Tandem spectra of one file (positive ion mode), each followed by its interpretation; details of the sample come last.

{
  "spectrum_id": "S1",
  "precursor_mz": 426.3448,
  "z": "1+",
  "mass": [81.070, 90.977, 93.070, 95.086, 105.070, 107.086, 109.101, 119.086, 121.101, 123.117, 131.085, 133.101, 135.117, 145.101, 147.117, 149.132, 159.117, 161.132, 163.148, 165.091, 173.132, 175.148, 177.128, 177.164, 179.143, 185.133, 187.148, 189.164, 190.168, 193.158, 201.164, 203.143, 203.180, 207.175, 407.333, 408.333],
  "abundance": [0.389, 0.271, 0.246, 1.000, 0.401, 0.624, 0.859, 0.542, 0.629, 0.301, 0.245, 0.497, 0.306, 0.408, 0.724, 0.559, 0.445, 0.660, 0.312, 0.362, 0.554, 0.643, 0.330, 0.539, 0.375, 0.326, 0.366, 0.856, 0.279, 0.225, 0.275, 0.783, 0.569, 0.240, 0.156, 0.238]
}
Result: Tentative composition C29H45O2+. The selected precursor is its M+1 isotope peak. Retention time: 425 s.

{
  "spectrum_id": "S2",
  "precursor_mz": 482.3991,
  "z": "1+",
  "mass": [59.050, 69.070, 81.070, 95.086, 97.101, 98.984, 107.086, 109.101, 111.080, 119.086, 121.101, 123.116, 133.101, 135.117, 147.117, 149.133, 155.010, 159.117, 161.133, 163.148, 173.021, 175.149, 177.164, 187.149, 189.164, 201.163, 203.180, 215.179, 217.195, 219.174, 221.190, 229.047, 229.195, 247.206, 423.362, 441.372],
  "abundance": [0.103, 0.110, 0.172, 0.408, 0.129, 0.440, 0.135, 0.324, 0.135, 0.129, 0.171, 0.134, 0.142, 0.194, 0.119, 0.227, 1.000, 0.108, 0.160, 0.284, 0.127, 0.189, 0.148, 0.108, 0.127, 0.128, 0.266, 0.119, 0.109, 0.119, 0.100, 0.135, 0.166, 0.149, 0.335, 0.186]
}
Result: Tentative composition C32H52NO2+. This ion alone may not settle the call. Retention time: 422 s.

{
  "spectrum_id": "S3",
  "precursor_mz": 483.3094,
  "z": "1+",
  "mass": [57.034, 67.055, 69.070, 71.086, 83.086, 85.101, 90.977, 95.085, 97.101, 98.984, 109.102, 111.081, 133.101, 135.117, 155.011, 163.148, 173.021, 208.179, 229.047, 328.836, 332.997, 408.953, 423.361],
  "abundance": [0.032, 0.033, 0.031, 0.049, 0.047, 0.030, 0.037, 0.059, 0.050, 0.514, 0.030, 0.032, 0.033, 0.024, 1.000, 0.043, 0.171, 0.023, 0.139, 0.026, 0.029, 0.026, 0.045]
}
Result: A weak lead: LPG O-17:1, C23H47O8P, [M+H]+. Retention time: 419 s.

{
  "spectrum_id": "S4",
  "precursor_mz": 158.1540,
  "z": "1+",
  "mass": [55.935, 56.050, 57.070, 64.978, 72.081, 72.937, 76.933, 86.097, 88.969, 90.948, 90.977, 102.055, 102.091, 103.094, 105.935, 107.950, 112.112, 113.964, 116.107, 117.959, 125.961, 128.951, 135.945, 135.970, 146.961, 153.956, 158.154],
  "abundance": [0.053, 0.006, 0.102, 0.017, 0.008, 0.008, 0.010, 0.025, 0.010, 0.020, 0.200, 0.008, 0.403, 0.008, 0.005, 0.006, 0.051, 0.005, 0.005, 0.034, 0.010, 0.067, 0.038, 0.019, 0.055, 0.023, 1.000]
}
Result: Ion C9H20NO+, likely [M+H]+ of C9H19NO; structure open. This scan alone may not settle the call. Retention time: 424 s.
Candidates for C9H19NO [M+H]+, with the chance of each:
  3-methyl-N-(2-methylpropyl)butanamide, CC(C)CNC(=O)CC(C)C, p=0.05
  N-(2-methylpropyl)pentanamide, CCCCC(=O)NCC(C)C, p=0.05
  N,N-dibutylformamide, CCCCN(C=O)CCCC, p=0.04
  other, p=0.86

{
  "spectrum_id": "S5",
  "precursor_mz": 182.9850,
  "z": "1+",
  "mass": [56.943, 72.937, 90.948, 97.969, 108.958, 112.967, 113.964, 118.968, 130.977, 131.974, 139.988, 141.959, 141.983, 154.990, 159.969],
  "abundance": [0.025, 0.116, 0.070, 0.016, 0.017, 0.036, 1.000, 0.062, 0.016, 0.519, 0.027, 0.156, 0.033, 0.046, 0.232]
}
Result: Reads as inorganic or metal-containing ion. Retention time: 425 s.

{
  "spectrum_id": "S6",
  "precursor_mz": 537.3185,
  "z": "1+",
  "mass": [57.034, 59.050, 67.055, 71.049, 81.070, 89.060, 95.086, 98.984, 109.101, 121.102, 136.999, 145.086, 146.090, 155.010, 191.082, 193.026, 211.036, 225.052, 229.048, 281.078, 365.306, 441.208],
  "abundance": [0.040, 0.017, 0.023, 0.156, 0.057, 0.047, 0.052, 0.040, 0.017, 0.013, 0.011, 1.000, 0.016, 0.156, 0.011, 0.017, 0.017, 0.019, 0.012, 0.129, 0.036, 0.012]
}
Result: Tentative composition C26H50O9P+. Retention time: 419 s.

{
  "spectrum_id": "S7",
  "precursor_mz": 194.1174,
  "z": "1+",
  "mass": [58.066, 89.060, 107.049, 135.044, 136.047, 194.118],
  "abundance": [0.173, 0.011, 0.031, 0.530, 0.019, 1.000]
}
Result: [M]+ of C11H16NO2; best candidate, uncertain: (4-carboxyphenyl)methyl-trimethylazanium, C[N+](C)(C)Cc1ccc(C(=O)O)cc1. Retention time: 416 s.
Candidates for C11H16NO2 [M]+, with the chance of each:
  (4-carboxyphenyl)methyl-trimethylazanium, C[N+](C)(C)Cc1ccc(C(=O)O)cc1, p=0.58
  (3-carboxyphenyl)methyl-trimethylazanium, C[N+](C)(C)Cc1cccc(C(=O)O)c1, p=0.06
  other, p=0.36

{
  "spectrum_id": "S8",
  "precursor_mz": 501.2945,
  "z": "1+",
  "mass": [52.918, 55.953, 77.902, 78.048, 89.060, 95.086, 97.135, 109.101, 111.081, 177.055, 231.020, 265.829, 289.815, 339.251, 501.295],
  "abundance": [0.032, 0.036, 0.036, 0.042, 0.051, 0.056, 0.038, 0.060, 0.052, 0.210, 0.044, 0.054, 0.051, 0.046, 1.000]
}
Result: Tentative composition C24H47NaO7P+. This ion alone may not settle the call. Retention time: 420 s.

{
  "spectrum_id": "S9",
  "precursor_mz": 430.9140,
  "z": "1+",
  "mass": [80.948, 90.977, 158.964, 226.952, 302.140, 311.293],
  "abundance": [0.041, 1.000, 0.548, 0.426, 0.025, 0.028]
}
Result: Reads as salt cluster ion (C6H6O12Na7+). Retention time: 425 s.

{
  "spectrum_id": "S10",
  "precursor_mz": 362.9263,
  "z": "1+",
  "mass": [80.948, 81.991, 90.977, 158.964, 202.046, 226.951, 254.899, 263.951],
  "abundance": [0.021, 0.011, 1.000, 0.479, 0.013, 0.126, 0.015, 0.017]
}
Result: Reads as salt cluster ion (C5H5O10Na6+). Retention time: 423 s.

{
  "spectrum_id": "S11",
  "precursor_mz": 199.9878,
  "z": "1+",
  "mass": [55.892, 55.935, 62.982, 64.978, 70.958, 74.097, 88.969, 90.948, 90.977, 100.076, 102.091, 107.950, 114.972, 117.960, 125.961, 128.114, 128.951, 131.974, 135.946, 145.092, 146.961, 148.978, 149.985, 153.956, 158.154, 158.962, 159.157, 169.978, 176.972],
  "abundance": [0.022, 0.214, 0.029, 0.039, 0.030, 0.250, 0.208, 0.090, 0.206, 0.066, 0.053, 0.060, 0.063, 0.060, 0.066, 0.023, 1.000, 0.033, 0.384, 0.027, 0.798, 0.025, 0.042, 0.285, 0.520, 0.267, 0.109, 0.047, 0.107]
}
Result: Reads as inorganic or metal-containing ion. Retention time: 426 s.

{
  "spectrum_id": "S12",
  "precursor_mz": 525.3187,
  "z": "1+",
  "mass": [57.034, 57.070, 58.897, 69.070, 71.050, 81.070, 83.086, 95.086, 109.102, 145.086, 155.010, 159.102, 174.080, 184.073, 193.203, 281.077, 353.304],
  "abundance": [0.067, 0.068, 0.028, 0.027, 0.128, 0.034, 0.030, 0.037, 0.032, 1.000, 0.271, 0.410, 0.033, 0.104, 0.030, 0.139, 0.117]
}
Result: Tentative composition C25H50O9P+. Retention time: 424 s.

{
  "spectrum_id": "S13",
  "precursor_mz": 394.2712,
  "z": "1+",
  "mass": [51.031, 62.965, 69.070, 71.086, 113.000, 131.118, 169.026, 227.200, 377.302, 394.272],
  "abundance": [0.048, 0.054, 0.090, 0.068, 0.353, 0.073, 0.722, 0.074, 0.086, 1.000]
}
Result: Tentative composition C19H41NO5P+. This scan alone may not settle the call. Retention time: 418 s.
Candidates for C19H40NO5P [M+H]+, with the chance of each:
  hexadecyl methyl 2-nitrosoethyl phosphate, CCCCCCCCCCCCCCCCOP(=O)(OC)OCCN=O, p=0.11
  CCCCCCCCCCCCCCC1OP(=O)(OC)OC1C(N)CO, p=0.04
  other, p=0.85

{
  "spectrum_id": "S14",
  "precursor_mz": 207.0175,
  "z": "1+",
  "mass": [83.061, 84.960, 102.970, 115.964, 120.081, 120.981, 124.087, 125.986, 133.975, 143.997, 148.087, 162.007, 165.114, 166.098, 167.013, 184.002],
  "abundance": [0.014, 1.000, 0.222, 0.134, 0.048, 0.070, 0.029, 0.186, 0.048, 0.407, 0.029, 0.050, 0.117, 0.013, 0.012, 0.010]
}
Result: Reads as inorganic or metal-containing ion. Retention time: 424 s.

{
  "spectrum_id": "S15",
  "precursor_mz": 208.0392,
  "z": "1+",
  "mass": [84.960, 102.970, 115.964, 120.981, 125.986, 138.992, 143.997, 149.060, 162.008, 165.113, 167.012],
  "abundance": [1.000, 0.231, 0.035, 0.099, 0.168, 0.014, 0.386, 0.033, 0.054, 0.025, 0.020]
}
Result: Reads as calcium adduct ion (CaC7H10N3O2+). Retention time: 421 s.

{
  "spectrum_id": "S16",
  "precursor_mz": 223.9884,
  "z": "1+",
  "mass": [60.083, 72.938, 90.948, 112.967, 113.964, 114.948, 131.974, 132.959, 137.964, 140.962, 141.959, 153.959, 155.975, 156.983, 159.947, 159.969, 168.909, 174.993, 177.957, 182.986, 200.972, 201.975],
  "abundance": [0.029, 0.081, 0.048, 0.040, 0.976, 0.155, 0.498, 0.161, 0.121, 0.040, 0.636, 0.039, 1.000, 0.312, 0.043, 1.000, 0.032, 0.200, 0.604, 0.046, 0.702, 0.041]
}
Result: Reads as inorganic or metal-containing ion. Retention time: 421 s.
